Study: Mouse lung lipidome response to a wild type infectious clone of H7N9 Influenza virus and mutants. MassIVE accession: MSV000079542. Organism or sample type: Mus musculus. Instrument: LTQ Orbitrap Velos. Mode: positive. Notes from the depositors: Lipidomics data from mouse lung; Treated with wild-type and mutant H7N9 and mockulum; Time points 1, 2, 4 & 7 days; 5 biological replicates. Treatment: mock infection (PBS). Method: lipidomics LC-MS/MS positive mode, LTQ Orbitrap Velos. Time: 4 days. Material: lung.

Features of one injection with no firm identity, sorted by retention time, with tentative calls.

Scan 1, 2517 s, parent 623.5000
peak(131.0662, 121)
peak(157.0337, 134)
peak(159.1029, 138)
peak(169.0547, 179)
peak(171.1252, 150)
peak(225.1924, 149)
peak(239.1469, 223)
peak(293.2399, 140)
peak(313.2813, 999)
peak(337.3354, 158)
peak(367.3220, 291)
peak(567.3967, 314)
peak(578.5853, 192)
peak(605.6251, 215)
Ion formula C41H67O4+; adduct and structure open. This scan alone may not settle the call. Much of the strong signal is not assigned to this ion.

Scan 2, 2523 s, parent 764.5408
peak(95.0849, 27)
peak(100.1126, 26)
peak(132.0706, 27)
peak(184.0732, 999) <C5H15NO4P+>
peak(185.0765, 117)
peak(186.0793, 47)
peak(198.7835, 27)
peak(198.9745, 145)
peak(266.2862, 45)
peak(364.3551, 27)
peak(404.8764, 26)
peak(579.5258, 33)
peak(623.5035, 47) <C34H72O7P+ (C6H7NO3 lost)>
peak(764.5468, 39) <C40H79NO10P+ precursor>
Probably PS 34:0, C40H78NO10P, as [M+H]+. Estimated probability 0.79.

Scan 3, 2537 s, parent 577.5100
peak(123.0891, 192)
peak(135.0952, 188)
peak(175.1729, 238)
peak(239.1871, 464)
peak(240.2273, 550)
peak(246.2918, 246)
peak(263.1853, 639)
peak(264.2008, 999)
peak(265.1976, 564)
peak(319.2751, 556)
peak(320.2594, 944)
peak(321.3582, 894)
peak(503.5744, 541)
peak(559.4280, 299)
Formula: undetermined. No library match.

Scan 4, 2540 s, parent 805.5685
peak(108.9856, 58)
peak(142.1495, 62)
peak(184.0730, 999) <C5H15NO4P+>
peak(185.0748, 91)
peak(201.2550, 61)
peak(203.0307, 67)
peak(214.2507, 71)
peak(236.9461, 61)
peak(286.9615, 169)
peak(384.8792, 67)
peak(524.5616, 63)
peak(575.4935, 133)
peak(650.5974, 63)
peak(710.3015, 58)
Ion C42H82N2O10P+, likely [M+NH4]+ of C42H78NO10P; structure open. Estimated probability 0.72.

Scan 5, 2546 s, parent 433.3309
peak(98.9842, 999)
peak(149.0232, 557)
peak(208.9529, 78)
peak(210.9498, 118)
Tentative composition C27H45O4+. Much of the strong signal is not assigned to this ion.

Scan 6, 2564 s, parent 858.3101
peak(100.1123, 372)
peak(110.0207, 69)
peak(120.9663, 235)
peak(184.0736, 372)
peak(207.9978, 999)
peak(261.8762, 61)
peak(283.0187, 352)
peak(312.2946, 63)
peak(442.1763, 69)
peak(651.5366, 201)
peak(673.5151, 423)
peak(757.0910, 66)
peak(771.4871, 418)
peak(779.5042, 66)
By mass alone: 100.1123 C6H14N+. Formula: undetermined. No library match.

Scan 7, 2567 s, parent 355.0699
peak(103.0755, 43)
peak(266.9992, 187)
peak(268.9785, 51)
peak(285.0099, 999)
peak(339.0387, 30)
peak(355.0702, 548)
Likely siloxane background ion. Estimated probability 0.95.

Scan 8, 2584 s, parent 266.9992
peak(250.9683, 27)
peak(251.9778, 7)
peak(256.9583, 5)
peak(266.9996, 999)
Likely inorganic or metal-containing ion. Estimated probability 0.80.

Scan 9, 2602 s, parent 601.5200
peak(93.0700, 257) <C7H9+>
peak(95.0857, 627) <C7H11+>
peak(97.1014, 184) <C7H13+>
peak(107.0857, 233) <C8H11+>
peak(109.1013, 419) <C8H13+>
peak(121.1012, 338) <C9H13+>
peak(123.1168, 214) <C9H15+>
peak(133.1012, 109) <C10H13+>
peak(135.1169, 255) <C10H15+>
peak(149.1324, 135) <C11H17+>
peak(163.1480, 179) <C12H19+>
peak(263.2370, 118) <C18H31O+>
peak(265.2526, 124) <C18H33O+>
peak(601.5185, 999) <C39H69O4+ precursor>
Ion C39H69O4+, likely [M+H-H2O]+ of C39H70O5; structure open. Estimated probability 0.83.

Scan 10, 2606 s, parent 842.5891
peak(91.0546, 63) <C7H7+>
peak(95.0856, 100) <C7H11+>
peak(109.1013, 74) <C8H13+>
peak(119.0856, 83) <C9H11+>
peak(131.0853, 61) <C10H11+>
peak(184.0732, 450) <C5H15NO4P+>
peak(198.9742, 759)
peak(243.9952, 61)
peak(313.2745, 89) <C19H37O3+>
peak(339.2895, 359) <C21H39O3+>
peak(463.2215, 98)
peak(586.2523, 137)
peak(625.5184, 999)
peak(657.5745, 129)
Tentatively the lipid PC 38:4;O2 (C46H84NO10P, [M+H]+). The call may need more than this one scan. Estimated probability 0.57.

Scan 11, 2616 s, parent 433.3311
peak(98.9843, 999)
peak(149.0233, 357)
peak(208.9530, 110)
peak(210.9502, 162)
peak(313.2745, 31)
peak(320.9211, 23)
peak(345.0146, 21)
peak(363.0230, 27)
Tentative composition C27H45O4+. Much of the strong signal is not assigned to this ion.

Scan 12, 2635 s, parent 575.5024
peak(93.0700, 130) <C7H9+>
peak(95.0857, 729) <C7H11+>
peak(97.1013, 180) <C7H13+>
peak(107.0856, 104) <C8H11+>
peak(109.1013, 477) <C8H13+>
peak(121.1012, 177) <C9H13+>
peak(123.1168, 324) <C9H15+>
peak(135.1168, 131) <C10H15+>
peak(137.1325, 160) <C10H17+>
peak(147.1169, 87) <C11H15+>
peak(149.1324, 79) <C11H17+>
peak(239.2370, 140) <C16H31O+>
peak(263.2367, 174) <C18H31O+>
peak(575.5032, 999) <C37H67O4+ precursor>
Tentative composition C37H67O4+. Estimated probability 0.56.

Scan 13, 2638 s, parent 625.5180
peak(203.1241, 35)
peak(269.2105, 72) <C16H29O3+>
peak(313.2741, 75) <C19H37O3+>
peak(339.2681, 999) <C24H35O+>
peak(340.0514, 45)
peak(341.2943, 194)
peak(343.2703, 24)
peak(369.3575, 27)
peak(504.1922, 44)
peak(519.0064, 44)
peak(520.1027, 274)
peak(569.3354, 52)
peak(607.4847, 45)
peak(608.4779, 31)
Tentative composition C41H69O4+. Estimated probability 0.64.

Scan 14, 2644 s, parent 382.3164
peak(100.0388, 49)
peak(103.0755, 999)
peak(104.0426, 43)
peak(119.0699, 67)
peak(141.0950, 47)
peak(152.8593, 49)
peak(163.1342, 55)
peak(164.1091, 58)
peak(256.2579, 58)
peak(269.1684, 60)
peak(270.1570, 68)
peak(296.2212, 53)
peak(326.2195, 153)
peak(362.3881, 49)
By mass alone: 119.0699 C5H11O3+, 103.0755 C5H11O2+. Formula: undetermined. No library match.

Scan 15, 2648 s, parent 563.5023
peak(95.0857, 737) <C7H11+>
peak(97.1013, 303) <C7H13+>
peak(109.1013, 499) <C8H13+>
peak(111.1170, 191) <C8H15+>
peak(121.1013, 320) <C9H13+>
peak(123.1169, 225) <C9H15+>
peak(135.1169, 318) <C10H15+>
peak(137.1328, 130) <C10H17+>
peak(149.1326, 162) <C11H17+>
peak(238.9849, 122)
peak(239.2369, 145) <C16H31O+>
peak(251.2365, 209) <C17H31O+>
peak(282.9751, 136)
peak(563.5034, 999) <C36H67O4+ precursor>
Tentative composition C36H67O4+.

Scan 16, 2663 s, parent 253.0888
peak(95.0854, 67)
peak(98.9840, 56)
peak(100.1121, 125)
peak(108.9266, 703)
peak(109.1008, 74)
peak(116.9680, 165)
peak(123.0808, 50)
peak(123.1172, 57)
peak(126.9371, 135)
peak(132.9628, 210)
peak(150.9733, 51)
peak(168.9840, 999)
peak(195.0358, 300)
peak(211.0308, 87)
By mass alone: 123.1172 C9H15+, 109.1008 C8H13+, 95.0854 C7H11+. Formula: undetermined. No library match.

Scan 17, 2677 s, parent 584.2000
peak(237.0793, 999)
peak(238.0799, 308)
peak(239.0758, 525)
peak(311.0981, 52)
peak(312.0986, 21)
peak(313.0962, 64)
Formula candidates: C30H31N3NaO8+ (100% of fragment height). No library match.

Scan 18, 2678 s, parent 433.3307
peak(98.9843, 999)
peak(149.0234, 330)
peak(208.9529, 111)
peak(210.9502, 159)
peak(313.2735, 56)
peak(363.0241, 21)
Tentative composition C27H45O4+. Much of the strong signal is not assigned to this ion.

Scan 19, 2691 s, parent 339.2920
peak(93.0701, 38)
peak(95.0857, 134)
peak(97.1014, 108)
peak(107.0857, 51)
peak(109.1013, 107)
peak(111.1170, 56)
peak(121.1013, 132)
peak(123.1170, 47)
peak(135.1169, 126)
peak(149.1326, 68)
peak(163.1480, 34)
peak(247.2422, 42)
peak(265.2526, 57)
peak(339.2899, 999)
By mass alone: 135.1169 C10H15+, 123.1170 C9H15+, 121.1013 C9H13+, 111.1170 C8H15+, 109.1013 C8H13+, 107.0857 C8H11+, 97.1014 C7H13+, 95.0857 C7H11+, 93.0701 C7H9+. Formula: undetermined. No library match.

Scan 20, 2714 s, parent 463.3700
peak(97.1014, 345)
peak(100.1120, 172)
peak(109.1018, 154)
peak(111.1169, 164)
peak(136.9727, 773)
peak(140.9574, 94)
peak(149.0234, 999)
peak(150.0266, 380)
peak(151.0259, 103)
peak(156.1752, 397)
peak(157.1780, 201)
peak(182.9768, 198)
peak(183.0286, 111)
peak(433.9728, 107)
By mass alone: 156.1752 C10H22N+, 111.1169 C8H15+, 109.1018 C8H13+, 100.1120 C6H14N+, 97.1014 C7H13+. Formula: undetermined. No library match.

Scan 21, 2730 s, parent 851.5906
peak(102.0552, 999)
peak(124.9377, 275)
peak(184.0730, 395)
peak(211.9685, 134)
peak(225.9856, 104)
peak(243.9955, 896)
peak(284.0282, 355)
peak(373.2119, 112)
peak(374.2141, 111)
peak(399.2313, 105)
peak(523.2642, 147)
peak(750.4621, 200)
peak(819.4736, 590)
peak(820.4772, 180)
By mass alone: 102.0552 C4H8NO2+. Formula: undetermined. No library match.

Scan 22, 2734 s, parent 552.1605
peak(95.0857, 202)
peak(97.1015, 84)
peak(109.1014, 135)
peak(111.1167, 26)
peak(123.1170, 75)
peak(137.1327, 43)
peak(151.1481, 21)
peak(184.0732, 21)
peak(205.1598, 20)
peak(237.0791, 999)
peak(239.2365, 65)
By mass alone: 123.1170 C9H15+, 109.1014 C8H13+, 97.1015 C7H13+, 95.0857 C7H11+. Formula: undetermined. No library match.

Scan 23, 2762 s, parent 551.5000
peak(95.0857, 221) <C7H11+>
peak(97.1013, 68) <C7H13+>
peak(109.1013, 143) <C8H13+>
peak(111.1168, 29) <C8H15+>
peak(123.1168, 96) <C9H15+>
peak(125.1326, 28) <C9H17+>
peak(137.1324, 56) <C10H17+>
peak(139.1479, 11) <C10H19+>
peak(151.1476, 24) <C11H19+>
peak(165.1637, 23) <C12H21+>
peak(221.2263, 36) <C16H29+>
peak(239.2369, 196) <C16H31O+>
peak(538.2947, 5)
peak(551.5026, 999) <C35H67O4+ precursor>
Ion formula C35H67O4+; adduct and structure open. Estimated probability 1.00.

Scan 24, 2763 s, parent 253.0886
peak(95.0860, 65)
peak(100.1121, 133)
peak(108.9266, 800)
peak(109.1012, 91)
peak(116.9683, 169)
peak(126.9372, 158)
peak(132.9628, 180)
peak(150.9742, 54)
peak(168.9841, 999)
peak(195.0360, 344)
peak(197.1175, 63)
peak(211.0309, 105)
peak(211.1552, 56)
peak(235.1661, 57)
By mass alone: 109.1012 C8H13+, 95.0860 C7H11+. Formula: undetermined. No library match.

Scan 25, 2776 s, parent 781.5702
peak(184.0732, 999) <C5H15NO4P+>
peak(185.0769, 131)
Tentatively the lipid PS 34:0 (C40H78NO10P, [M+NH4]+). This scan alone may not settle the call. Estimated probability 0.60.

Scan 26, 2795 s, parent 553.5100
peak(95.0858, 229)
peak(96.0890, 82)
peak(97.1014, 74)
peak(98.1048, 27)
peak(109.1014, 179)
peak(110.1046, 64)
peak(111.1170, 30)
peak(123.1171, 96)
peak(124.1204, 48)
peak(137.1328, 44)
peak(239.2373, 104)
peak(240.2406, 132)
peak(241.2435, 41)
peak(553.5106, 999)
By mass alone: 137.1328 C10H17+, 123.1171 C9H15+, 111.1170 C8H15+, 109.1014 C8H13+, 97.1014 C7H13+, 95.0858 C7H11+. Formula: undetermined. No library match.

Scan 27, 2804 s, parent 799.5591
peak(163.1124, 33)
peak(184.0732, 999) <C5H15NO4P+>
peak(185.0771, 87)
peak(189.1268, 43) <C13H17O+>
peak(193.0372, 517) <C5H10N2O4P+>
peak(219.1743, 362) <C15H23O+>
peak(234.1614, 125)
peak(307.1171, 74) <C16H19O6+>
peak(363.1790, 246)
peak(446.8749, 28)
peak(492.2717, 31)
peak(525.2842, 52)
peak(552.5065, 52)
peak(559.2939, 48)
Tentative composition C43H80N2O9P+. This ion alone may not settle the call. Estimated probability 0.75.

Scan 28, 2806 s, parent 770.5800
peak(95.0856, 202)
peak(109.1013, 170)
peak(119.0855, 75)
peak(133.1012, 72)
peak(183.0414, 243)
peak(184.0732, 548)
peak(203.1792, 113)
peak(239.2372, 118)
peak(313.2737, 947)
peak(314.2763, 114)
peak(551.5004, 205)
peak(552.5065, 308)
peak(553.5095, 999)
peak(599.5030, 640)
By mass alone: 133.1012 C10H13+, 119.0855 C9H11+, 109.1013 C8H13+, 95.0856 C7H11+. Formula: undetermined. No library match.

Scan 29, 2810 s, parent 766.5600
peak(100.1123, 41)
peak(184.0733, 999) <C5H15NO4P+>
peak(185.0755, 23)
peak(198.9745, 257)
peak(341.3052, 60) <C21H41O3+>
peak(375.2527, 22)
peak(403.2815, 23)
peak(489.2611, 24)
peak(625.5142, 109) <C34H74O7P+ (C6H7NO3 lost)>
peak(766.5521, 35) <C40H81NO10P+ precursor>
Tentative composition C40H81NO10P+. This scan alone may not settle the call. Estimated probability 0.72.
